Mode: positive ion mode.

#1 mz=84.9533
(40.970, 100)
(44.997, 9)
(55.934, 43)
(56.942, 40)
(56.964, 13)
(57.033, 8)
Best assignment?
Reads as inorganic or metal-containing ion. Observed at 380 s.

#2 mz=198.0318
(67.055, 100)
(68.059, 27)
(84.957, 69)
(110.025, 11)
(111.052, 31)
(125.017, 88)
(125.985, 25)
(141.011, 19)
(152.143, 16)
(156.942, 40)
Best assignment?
By mass alone: 110.025 C5H4NO2+, 67.055 C5H7+. Observed at 381 s.

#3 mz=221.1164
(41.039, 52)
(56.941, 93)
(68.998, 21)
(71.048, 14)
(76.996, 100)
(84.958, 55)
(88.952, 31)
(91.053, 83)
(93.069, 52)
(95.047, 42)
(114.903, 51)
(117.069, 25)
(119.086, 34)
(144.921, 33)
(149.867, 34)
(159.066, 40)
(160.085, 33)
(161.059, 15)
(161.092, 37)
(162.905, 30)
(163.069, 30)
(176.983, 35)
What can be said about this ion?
By mass alone: 119.086 C9H11+, 41.039 C3H5+. Observed at 384 s.

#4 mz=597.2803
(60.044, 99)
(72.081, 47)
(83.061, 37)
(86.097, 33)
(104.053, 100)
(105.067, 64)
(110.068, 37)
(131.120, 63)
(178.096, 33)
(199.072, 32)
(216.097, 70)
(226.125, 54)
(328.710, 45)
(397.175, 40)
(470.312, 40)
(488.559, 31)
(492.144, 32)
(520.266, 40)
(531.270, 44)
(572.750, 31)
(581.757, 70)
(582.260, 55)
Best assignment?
By mass alone: 86.097 C5H12N+, 83.061 C4H7N2+, 72.081 C4H10N+, 60.044 C2H6NO+. Often a marker: 86.097 (leucine or isoleucine immonium); isomers are possible. Observed at 384 s.

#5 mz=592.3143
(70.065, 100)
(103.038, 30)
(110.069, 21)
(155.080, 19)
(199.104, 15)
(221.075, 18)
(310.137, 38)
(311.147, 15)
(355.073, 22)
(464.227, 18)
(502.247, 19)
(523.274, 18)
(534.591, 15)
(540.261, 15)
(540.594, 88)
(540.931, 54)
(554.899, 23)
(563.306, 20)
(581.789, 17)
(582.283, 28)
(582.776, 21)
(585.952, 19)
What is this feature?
By mass alone: 103.038 C4H7O3+, 70.065 C4H8N+. Often a marker: 70.065 (proline immonium); isomers are possible. Observed at 386 s.

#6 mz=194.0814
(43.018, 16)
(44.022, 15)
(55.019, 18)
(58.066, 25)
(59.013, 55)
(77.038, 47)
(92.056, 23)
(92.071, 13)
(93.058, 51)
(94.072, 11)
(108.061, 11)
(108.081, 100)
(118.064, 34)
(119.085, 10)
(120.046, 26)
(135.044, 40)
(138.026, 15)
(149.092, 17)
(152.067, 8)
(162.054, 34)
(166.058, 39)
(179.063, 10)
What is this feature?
[M+H]+ of C10H11NO3; best candidate, uncertain: methyl 4-acetamidobenzoate, COC(=O)c1ccc(NC(C)=O)cc1. Observed at 388 s.
Peak assignments: 43.018 = C2H3O+ | 55.019 = C3H3O+ | 58.066 = C3H8N+ | 59.013 = C2H3O2+ | 77.038 = C6H5+ | 93.058 = C6H7N+• | 108.081 = C7H10N+ (loss of C3H2O3) | 119.085 = C9H11+ (loss of CHNO3) | 135.044 = C8H7O2+ (loss of C2H5NO) | 162.054 = C9H8NO2+ (loss of CH4O)
Ranked candidates for C10H11NO3 [M+H]+: 0.61 methyl 4-acetamidobenzoate, COC(=O)c1ccc(NC(C)=O)cc1 | 0.39 something else

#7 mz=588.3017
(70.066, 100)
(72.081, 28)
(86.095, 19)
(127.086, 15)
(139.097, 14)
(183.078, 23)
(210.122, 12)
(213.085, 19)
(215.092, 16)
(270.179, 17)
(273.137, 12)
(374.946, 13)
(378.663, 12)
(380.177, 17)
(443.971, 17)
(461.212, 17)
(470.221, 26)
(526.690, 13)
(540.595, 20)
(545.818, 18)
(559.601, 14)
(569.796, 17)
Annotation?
By mass alone: 72.081 C4H10N+, 70.066 C4H8N+. Often a marker: 70.066 (proline immonium); isomers are possible. Observed at 388 s.

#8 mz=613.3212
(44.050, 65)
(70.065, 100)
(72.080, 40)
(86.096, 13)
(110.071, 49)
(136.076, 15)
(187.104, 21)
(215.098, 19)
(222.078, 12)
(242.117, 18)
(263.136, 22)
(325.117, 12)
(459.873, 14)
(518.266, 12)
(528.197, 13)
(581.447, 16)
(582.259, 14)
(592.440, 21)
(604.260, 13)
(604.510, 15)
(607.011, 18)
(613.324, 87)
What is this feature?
By mass alone: 86.096 C5H12N+, 72.080 C4H10N+, 70.065 C4H8N+, 44.050 C2H6N+. Often a marker: 70.065 (proline immonium); isomers are possible. Observed at 389 s.

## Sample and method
Source: Homo sapiens
Mass spectrometer: 6545 Q-TOF LC/MS
Method: reversed-phase LC
Dose: 5 uL injection
Study: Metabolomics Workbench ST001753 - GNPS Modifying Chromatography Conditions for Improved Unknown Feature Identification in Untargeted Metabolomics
